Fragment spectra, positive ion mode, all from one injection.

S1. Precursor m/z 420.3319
- > 40 %: 171.138 [C10H19O2+]
- 10–40 %: 57.070 [C4H9+]	172.141
Likely Triethylene glycol bis(2-ethylhexanoate), CCCCC(CC)C(=O)OCCOCCOCCOC(=O)C(CC)CCCC (C22H42O6, [M+NH4]+). (p = 0.86). Observed at 6.7 min.
Structure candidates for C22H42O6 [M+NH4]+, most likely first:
- Triethylene glycol bis(2-ethylhexanoate), CCCCC(CC)C(=O)OCCOCCOCCOC(=O)C(CC)CCCC (0.86)
- other (0.14)

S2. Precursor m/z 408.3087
- > 40 %: 81.019 [CH5O4+]	89.060	195.123	250.178 [C13H25NNaO2+]
- 10–40 %: 57.070 [C4H9+]	85.101 [C6H13+]	91.890	94.026 [C3H5NNaO+]	133.086	178.120 [C9H17NNaO+]	206.152 [C11H21NNaO+]	221.175 [C11H25O4+]	236.163 [C12H23NNaO2+]	251.181
Ion formula probably C22H43NNaO4+. (p = 0.67). Observed at 6.9 min.

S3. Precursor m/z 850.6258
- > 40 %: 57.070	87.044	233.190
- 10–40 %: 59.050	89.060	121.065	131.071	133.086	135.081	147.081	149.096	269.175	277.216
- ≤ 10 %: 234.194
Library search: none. No formula scored well. Low-mass fragments fit 149.096 C10H13O+, 135.081 C9H11O+, 133.086 C6H13O3+, 131.071 C6H11O3+, 121.065 C8H9O+, 89.060 C4H9O2+, 87.044 C4H7O2+, 59.050 C3H7O+, 57.070 C4H9+. Possible markers: 133.086 (polyethylene glycol unit), 89.060 (polyethylene glycol unit). Observed at 6.8 min.

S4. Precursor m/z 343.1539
- > 40 %: 105.034 [C7H5O+]	163.075 [C10H11O2+]
- 10–40 %: 164.079
- ≤ 10 %: 106.037
Tentatively Di(propylene glycol) dibenzoate, CC(COCC(C)OC(=O)c1ccccc1)OC(=O)c1ccccc1 (C20H22O5, [M+H]+). Class: Benzene and substituted derivatives. (p = 0.61). Observed at 6.7 min.
Structure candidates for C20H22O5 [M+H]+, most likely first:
- Di(propylene glycol) dibenzoate, CC(COCC(C)OC(=O)c1ccccc1)OC(=O)c1ccccc1 (0.61)
- 2-(2-benzoyloxypropoxy)propyl benzoate, CC(COC(=O)c1ccccc1)OCC(C)OC(=O)c1ccccc1 (0.11)
- 3-(3-benzoyloxypropoxy)propyl benzoate, O=C(OCCCOCCCOC(=O)c1ccccc1)c1ccccc1 (0.10)
- 2-(1-benzoyloxypropan-2-yloxy)propyl benzoate, CC(COC(=O)c1ccccc1)OC(C)COC(=O)c1ccccc1 (0.09)
- other (0.09)

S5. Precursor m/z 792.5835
- > 40 %: 57.070 [C4H9+]	87.044 [C4H7O2+]	89.060
- 10–40 %: 59.050 [C3H7O+]	121.065 [C8H9O+]	131.070 [C6H11O3+]	133.086	147.081 [C10H11O+]	233.190 [C16H25O+]	277.216 [C18H29O2+]
- ≤ 10 %: 135.081 [C9H11O+]	149.096 [C10H13O+]	163.112 [C11H15O+]	175.097 [C8H15O4+]
Likely formula C42H78O12 ([M+NH4]+, ion C42H82NO12+). This scan alone may not settle the call. (p = 0.75). Observed at 6.6 min.

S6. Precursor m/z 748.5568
- > 40 %: 57.070 [C4H9+]	87.044 [C4H7O2+]	89.060	277.216 [C18H29O2+]
- 10–40 %: 59.050 [C3H7O+]	121.065 [C8H9O+]	133.086	147.081 [C10H11O+]	149.096 [C10H13O+]	161.096 [C11H13O+]	205.123 [C13H17O2+]	225.149 [C13H21O3+]	233.190 [C16H25O+]	311.186 [C17H27O5+]
Likely formula C40H74O11 ([M+NH4]+, ion C40H78NO11+). (p = 0.81). Observed at 6.7 min.

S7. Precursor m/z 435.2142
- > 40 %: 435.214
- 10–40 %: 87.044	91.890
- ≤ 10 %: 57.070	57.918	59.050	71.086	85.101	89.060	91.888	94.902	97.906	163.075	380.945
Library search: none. No formula scored well. Low-mass fragments fit 89.060 C4H9O2+, 87.044 C4H7O2+, 85.101 C6H13+, 71.086 C5H11+, 59.050 C3H7O+, 57.070 C4H9+. Possible markers: 89.060 (polyethylene glycol unit). Observed at 6.8 min.

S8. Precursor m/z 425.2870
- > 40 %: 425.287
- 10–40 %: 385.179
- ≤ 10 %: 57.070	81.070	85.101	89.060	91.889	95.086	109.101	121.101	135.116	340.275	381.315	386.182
Ion formula C22H42NaO6+; adduct and structure open. Another ion of the same compound would help confirm this. Observed at 6.7 min.

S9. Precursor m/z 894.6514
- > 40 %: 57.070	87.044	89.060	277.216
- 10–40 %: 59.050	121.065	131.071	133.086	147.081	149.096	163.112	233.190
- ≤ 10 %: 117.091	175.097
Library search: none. No formula scored well. Low-mass fragments fit 163.112 C11H15O+, 149.096 C10H13O+, 133.086 C6H13O3+, 131.071 C6H11O3+, 121.065 C8H9O+, 117.091 C6H13O2+, 89.060 C4H9O2+, 87.044 C4H7O2+, 59.050 C3H7O+, 57.070 C4H9+. Possible markers: 133.086 (polyethylene glycol unit), 89.060 (polyethylene glycol unit). Observed at 6.7 min.

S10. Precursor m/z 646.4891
- > 40 %: 57.070 [C4H9+]	87.044 [C4H7O2+]	133.086	181.122 [C11H17O2+]	233.190 [C16H25O+]	249.148 [C15H21O3+]
- 10–40 %: 59.050 [C3H7O+]	89.060	101.060 [C5H9O2+]	117.091 [C6H13O2+]	119.049 [C8H7O+]	121.065 [C8H9O+]	161.096 [C11H13O+]	277.216 [C18H29O2+]
Likely formula C35H64O9 ([M+NH4]+, ion C35H68NO9+). (p = 0.88). Observed at 6.6 min.

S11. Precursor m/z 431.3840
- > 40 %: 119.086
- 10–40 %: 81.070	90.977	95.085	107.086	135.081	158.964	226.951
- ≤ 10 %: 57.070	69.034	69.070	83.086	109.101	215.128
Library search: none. Formula candidates: C24H51N2O4+ (81% of fragment height). Low-mass fragments fit 135.081 C9H11O+, 119.086 C9H11+, 109.101 C8H13+, 107.086 C8H11+, 95.085 C7H11+, 83.086 C6H11+, 81.070 C6H9+, 69.070 C5H9+, 69.034 C4H5O+, 57.070 C4H9+. Observed at 6.9 min.

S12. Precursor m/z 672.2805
- > 40 %: 105.034 [C7H5O+]	149.060 [C9H9O2+]	163.075 [C10H11O2+]
- ≤ 10 %: 89.060	106.037	150.063	164.079
Ion formula probably C38H42NO10+. Class: Benzene and substituted derivatives. (p = 0.67). Observed at 6.6 min.

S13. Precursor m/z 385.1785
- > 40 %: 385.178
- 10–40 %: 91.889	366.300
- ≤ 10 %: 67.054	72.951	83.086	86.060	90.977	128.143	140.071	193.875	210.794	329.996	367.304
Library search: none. No formula scored well. Low-mass fragments fit 140.071 C7H10NO2+, 86.060 C4H8NO+, 83.086 C6H11+, 67.054 C5H7+. Observed at 6.7 min.

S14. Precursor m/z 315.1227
- > 40 %: 149.060 [C9H9O2+]
- 10–40 %: 105.034 [C7H5O+]	150.063
Tentatively Diethylene glycol dibenzoate, O=C(OCCOCCOC(=O)c1ccccc1)c1ccccc1 (C18H18O5, [M+H]+). (p = 0.56). Observed at 6.6 min.
Structure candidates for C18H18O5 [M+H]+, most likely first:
- Diethylene glycol dibenzoate, O=C(OCCOCCOC(=O)c1ccccc1)c1ccccc1 (0.56)
- other (0.44)

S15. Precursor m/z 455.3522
- > 40 %: 455.352 [C30H47O3+ precursor]
- 10–40 %: 57.070 [C4H9+]	95.085 [C7H11+]	121.065 [C8H9O+]	421.346
- ≤ 10 %: 71.086 [C5H11+]	81.070 [C6H9+]	89.060	121.101 [C9H13+]	175.149 [C13H19+]	184.890	271.154	437.341 [C30H45O2+ (H2O lost)]	439.356
Likely formula C30H46O3 ([M+H]+, ion C30H47O3+). Class: Prenol lipids. (p = 0.84). Observed at 6.7 min.

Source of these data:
Sample origin: Homo sapiens
Mass spectrometer: Q Exactive
Study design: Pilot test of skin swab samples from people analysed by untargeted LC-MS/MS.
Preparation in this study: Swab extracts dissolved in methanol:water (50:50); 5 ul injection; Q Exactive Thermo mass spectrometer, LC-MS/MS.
Sample: extract: methanol:water (50:50); material: skin swab; method: Q Exactive, LC-MS/MS
Title: CMI Loreal pilot swab samples test
